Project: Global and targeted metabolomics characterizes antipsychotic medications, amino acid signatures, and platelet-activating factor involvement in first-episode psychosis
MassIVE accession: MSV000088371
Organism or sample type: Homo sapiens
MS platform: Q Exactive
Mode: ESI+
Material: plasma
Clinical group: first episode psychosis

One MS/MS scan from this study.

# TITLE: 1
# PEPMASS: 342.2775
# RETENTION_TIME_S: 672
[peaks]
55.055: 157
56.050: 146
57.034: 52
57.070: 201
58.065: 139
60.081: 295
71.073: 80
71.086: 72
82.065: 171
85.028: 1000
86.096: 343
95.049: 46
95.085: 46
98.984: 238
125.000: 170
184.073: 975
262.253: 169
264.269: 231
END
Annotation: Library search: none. Formula: undetermined. Low-mass fragments fit 86.096 C5H12N+, 85.028 C4H5O2+, 82.065 C5H8N+, 71.086 C5H11+, 60.081 C3H10N+, 58.065 C3H8N+, 57.070 C4H9+, 57.034 C3H5O+, 56.050 C3H6N+, 55.055 C4H7+.
